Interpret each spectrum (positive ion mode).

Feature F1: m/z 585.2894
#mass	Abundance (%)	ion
53.0028	1
107.0502	2	C7H7O+
137.0602	6	C8H9O2+
166.0869	24
203.0537	2	C6H12NaO6+
242.0956	3	C15H14O3+•
260.0307	2
267.8618	1
335.2212	2	C18H32NaO4+
345.0824	5
347.0965	10	C12H20NaO10+
353.2339	6	C20H33O5+
363.0907	21	C12H20NaO11+
365.1061	17
366.1131	2
379.1210	8
424.2679	26
496.2912	2
497.2738	11	C24H42NaO9+
514.3015	2
515.2834	22
585.2924	100	precursor
Assignment: C27H46NaO12+; most likely C27H46O12 as [M+Na]+. No structure assigned. Retention 12.8 min.

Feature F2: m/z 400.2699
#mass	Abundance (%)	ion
60.0453	48	C2H6NO+
67.0551	16	C5H7+
69.0707	20	C5H9+
73.0292	25	C3H5O2+
79.0550	17	C6H7+
81.0707	42	C6H9+
88.0401	21	C3H6NO2+
91.0549	10	C7H7+
93.0706	22	C7H9+
95.0863	23	C7H11+
99.0811	10	C6H11O+
105.0705	12	C8H9+
106.0506	75	C3H8NO3+
107.0863	22	C8H11+
109.1017	10	C8H13+
119.0863	13	C9H11+
121.1016	14	C9H13+
123.1175	16	C9H15+
135.1174	14	C10H15+
161.0602	10	C10H9O2+
161.1329	10	C12H17+
167.0712	19	C9H11O3+
181.0499	25	C9H9O4+
221.0811	21
240.0782	35
271.0429	100
277.2168	12	C18H29O2+
286.0542	13
313.0418	9
330.1118	12
344.0600	35
364.2480	31
382.2593	50
383.1500	14
383.2616	12
400.2666	32
Assignment: C21H38NO6+; most likely C21H37NO6 as [M+H]+. No structure assigned. Retention 12.7 min.

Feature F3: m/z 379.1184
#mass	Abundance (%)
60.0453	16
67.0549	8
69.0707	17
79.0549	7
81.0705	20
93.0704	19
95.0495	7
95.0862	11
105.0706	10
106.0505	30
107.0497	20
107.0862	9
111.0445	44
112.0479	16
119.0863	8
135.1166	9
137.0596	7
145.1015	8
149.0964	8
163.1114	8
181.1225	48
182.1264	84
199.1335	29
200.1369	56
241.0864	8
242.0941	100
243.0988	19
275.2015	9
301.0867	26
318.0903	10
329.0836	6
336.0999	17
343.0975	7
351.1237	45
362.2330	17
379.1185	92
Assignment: Tentative composition C22H19O6+. Retention 12.8 min.

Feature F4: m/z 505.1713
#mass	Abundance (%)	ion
91.0550	5	C7H7+
123.0448	5	C7H7O2+
124.0525	7
127.0396	7	C6H7O3+
133.0291	6	C8H5O2+
133.0653	8	C9H9O+
137.0602	15	C8H9O2+
147.0445	5	C9H7O2+
153.0550	16	C8H9O3+
155.0707	6	C8H11O3+
161.0597	5	C10H9O2+
165.0551	20	C9H9O3+
166.0629	5
177.0552	6	C10H9O3+
179.0708	5	C10H11O3+
180.0787	14	C10H12O3+•
181.0501	71	C9H9O4+
182.0538	7
189.0550	5	C11H9O3+
191.0708	5	C11H11O3+
193.0500	9	C10H9O4+
193.0866	8	C11H13O3+
197.0813	5	C10H13O4+
207.0658	10	C11H11O4+
208.0736	39	C11H12O4+•
209.0770	5
221.0813	5	C12H13O4+
225.0763	61	C11H13O5+
226.0833	27
236.0686	13	C12H12O5+•
247.0612	8	C13H11O5+
251.0921	56	C13H15O5+
252.0952	8
279.0871	100	C14H15O6+
280.0905	16
505.1716	9	precursor
Assignment: Tentative composition C25H29O11+. Retention 12.7 min.

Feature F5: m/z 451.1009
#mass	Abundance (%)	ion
69.0342	1	C4H5O+
72.0815	1
81.0706	1	C6H9+
85.0288	1	C4H5O2+
93.0706	1	C7H9+
95.0863	1	C7H11+
97.0291	1	C5H5O2+
101.0241	1	C4H5O3+
137.0596	1	C8H9O2+
167.0705	1	C9H11O3+
203.1797	1
333.2059	1
350.2012	1
407.1122	3	C21H20NaO7+
408.1180	1
434.2505	1
451.1016	100	precursor
Assignment: Tentative composition C22H20NaO9+. Retention 12.8 min.
Ranked candidates for C22H20O9 [M+Na]+: COc1ccc(C2C(C(=O)O)=C(COC(C)=O)Oc3cc4c(cc32)OCO4)c(OC)c1: 0.14; not listed: 0.86

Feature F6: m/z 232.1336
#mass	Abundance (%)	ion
79.0550	4
81.0343	9	C5H5O+
81.0705	5	C6H9+
91.0550	5	C7H7+
93.0707	5	C7H9+
95.0860	5	C7H11+
105.0705	8	C8H9+
107.0498	100	C7H7O+
108.0450	5	C6H6NO+
108.0532	8
109.1015	3
119.0607	4
119.0864	8	C9H11+
126.0552	6	C6H8NO2+
126.0919	32	C7H12NO+
127.0952	4
131.0860	6	C10H11+
133.1014	6	C10H13+
145.1016	7	C11H13+
147.1169	4
173.0721	10
173.0961	4	C12H13O+
173.1330	4
174.1281	8	C12H16N+
185.0715	5
187.0883	11
187.1487	4
197.0705	3
214.1447	4
215.0825	27
215.1443	4
232.1337	23	precursor
Assignment: C14H18NO2+; most likely C14H17NO2 as [M+H]+. No structure assigned. Retention 12.7 min.

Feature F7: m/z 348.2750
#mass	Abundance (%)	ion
60.0453	18
67.0549	69	C5H7+
69.0342	14	C4H5O+
69.0706	51	C5H9+
70.0658	13
74.0609	31
79.0549	23	C6H7+
81.0705	71	C6H9+
83.0502	13	C5H7O+
83.0864	15	C6H11+
91.0549	17	C7H7+
93.0705	67	C7H9+
95.0863	64	C7H11+
97.0655	31	C6H9O+
105.0704	50	C8H9+
107.0498	79	C7H7O+
107.0861	55	C8H11+
109.1017	72	C8H13+
121.1017	61	C9H13+
123.1174	12	C9H15+
126.8790	13
131.0864	22	C10H11+
147.1171	27	C11H15+
167.0344	13
167.0709	100	C9H11O3+
181.0504	19
183.1265	11
249.1854	50	C16H25O2+
267.1964	31	C16H27O3+
276.0663	13
277.2158	96
285.2075	47	C16H29O4+
295.2281	73	C18H31O3+
303.2176	28	C16H31O5+
331.1903	21
348.2771	25	precursor
Assignment: Tentative composition C18H38NO5+. Retention 12.8 min.

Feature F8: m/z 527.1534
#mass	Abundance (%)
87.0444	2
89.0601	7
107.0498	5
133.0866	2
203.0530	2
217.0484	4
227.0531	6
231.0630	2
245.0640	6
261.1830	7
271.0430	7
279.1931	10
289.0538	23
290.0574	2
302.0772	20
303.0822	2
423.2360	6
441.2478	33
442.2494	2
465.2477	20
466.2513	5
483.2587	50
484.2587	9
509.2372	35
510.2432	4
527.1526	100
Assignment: Tentative composition C25H28NaO11+. This ion alone may not settle the call. Retention 12.8 min.

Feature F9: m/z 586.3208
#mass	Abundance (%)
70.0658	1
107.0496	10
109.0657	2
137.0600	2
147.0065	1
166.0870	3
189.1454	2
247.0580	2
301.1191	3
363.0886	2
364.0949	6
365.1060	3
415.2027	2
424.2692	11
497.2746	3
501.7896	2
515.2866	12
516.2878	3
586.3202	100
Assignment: Losses from the precursor: C6H10O5 to 424.2692. Small ions: 109.0657 C7H9O+, 107.0496 C7H7O+, 70.0658 C4H8N+. Retention 12.8 min.

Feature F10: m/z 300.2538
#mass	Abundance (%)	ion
67.0550	18	C5H7+
69.0706	36	C5H9+
71.0499	20	C4H7O+
79.0550	37	C6H7+
81.0704	54	C6H9+
83.0862	14	C6H11+
85.0655	45	C5H9O+
86.0973	17
89.0604	100
91.0548	36	C7H7+
93.0704	58	C7H9+
95.0495	15	C6H7O+
95.0861	57	C7H11+
97.0653	35	C6H9O+
105.0705	41	C8H9+
107.0496	57	C7H7O+
107.0862	39	C8H11+
109.1018	19	C8H13+
119.0858	39	C9H11+
121.1016	21	C9H13+
123.0811	13	C8H11O+
125.0965	20	C8H13O+
131.0853	16	C10H11+
133.0865	37
133.1019	21	C10H13+
135.0805	14	C9H11O+
145.1015	17	C11H13+
147.1173	14	C11H15+
213.0917	13
223.0753	14
240.0526	41
241.0863	15
247.1700	21
257.0550	34
269.0815	17
283.1769	60
Assignment: C17H34NO3+; most likely C17H30O3 as [M+NH4]+. No structure assigned. Retention 12.8 min.

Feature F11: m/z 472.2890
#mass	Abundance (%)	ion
142.0480	2	C4H9NNaO3+
145.0289	2	C9H5O2+
177.0552	4	C10H9O3+
181.0500	4	C9H9O4+
353.2308	10	C18H34NaO5+
354.2340	2
371.2412	7
410.2893	26	C21H41NNaO5+
411.2927	7
428.2631	2	C20H39NNaO7+
454.2797	5	C22H41NNaO7+
472.2898	100	precursor
Assignment: C22H43NNaO8+; most likely C22H43NO8 as [M+Na]+. No structure assigned. Retention 12.7 min.

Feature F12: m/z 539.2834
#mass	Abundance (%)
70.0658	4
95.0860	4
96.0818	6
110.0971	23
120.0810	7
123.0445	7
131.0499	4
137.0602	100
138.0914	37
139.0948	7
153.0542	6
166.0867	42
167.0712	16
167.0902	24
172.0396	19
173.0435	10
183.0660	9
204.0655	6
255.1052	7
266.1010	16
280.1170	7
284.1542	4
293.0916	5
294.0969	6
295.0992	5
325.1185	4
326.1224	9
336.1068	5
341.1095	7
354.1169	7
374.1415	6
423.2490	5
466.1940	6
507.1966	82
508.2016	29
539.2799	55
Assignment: Small ions: 167.0712 C9H11O3+, 123.0445 C7H7O2+, 120.0810 C8H10N+, 110.0971 C7H12N+. Retention 12.7 min.

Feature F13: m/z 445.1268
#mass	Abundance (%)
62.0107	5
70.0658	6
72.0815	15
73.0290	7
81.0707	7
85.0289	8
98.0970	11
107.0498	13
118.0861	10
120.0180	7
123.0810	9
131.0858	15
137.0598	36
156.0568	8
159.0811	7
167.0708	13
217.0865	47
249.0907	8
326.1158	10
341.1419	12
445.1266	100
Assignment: Small ions: 156.0568 C9H6N3+, 131.0858 C10H11+, 123.0810 C8H11O+, 107.0498 C7H7O+, 98.0970 C6H12N+, 85.0289 C4H5O2+, 81.0707 C6H9+, 73.0290 C3H5O2+, 72.0815 C4H10N+, 70.0658 C4H8N+. Retention 12.7 min.

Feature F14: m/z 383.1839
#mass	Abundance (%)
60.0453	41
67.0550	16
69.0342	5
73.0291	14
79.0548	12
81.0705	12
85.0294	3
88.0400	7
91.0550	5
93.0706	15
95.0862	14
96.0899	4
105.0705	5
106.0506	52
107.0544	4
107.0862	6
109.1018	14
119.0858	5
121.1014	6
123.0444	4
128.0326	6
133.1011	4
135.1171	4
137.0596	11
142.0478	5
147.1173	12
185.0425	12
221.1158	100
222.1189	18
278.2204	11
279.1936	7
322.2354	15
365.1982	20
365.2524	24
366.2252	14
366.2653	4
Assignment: Small ions: 147.1173 C11H15+, 121.1014 C9H13+, 109.1018 C8H13+, 107.0862 C8H11+, 106.0506 C3H8NO3+, 105.0705 C8H9+, 95.0862 C7H11+, 93.0706 C7H9+, 88.0400 C3H6NO2+, 81.0705 C6H9+, 79.0548 C6H7+, 73.0291 C3H5O2+, 67.0550 C5H7+. Retention 12.8 min.

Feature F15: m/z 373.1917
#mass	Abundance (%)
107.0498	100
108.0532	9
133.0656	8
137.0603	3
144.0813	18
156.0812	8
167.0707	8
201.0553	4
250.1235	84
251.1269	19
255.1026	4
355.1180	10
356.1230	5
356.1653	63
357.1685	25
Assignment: Losses from the precursor: NH3 to 356.1653. Small ions: 156.0812 C11H10N+, 144.0813 C10H10N+, 107.0498 C7H7O+. Tentative formulas, best first: C16H29N4O4S+, score 0.32. Retention 12.7 min.

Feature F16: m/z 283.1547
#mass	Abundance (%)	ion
67.0550	14	C5H7+
69.0706	9	C5H9+
79.0550	17	C6H7+
81.0705	15	C6H9+
83.0863	9	C6H11+
85.0292	6	C4H5O2+
89.0605	56	C4H9O2+
91.0550	25	C7H7+
93.0706	25	C7H9+
95.0863	26	C7H11+
103.0548	9	C8H7+
105.0702	11	C8H9+
107.0496	9	C7H7O+
107.0862	20	C8H11+
114.9621	67
119.0497	10	C8H7O+
119.0859	10	C9H11+
121.0652	32	C8H9O+
123.0807	10	C8H11O+
131.0498	100	C9H7O+
131.0858	10	C10H11+
133.0865	25	C6H13O3+
135.1173	17	C10H15+
137.0601	21	C8H9O2+
145.1014	14	C11H13+
147.0446	68	C9H7O2+
151.0753	17	C9H11O2+
163.1120	15	C11H15O+
169.0865	19	C9H13O3+
171.0248	18
201.1640	11
227.1285	16	C12H19O4+
239.1490	10
247.1698	10
265.1806	18
283.1525	11	precursor
Assignment: C15H23O5+; most likely C15H22O5 as [M+H]+. No structure assigned. Retention 12.8 min.

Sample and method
Sample origin: Cyrtopodium glutiniferum
MS platform: Q Exactive Plus
Preparation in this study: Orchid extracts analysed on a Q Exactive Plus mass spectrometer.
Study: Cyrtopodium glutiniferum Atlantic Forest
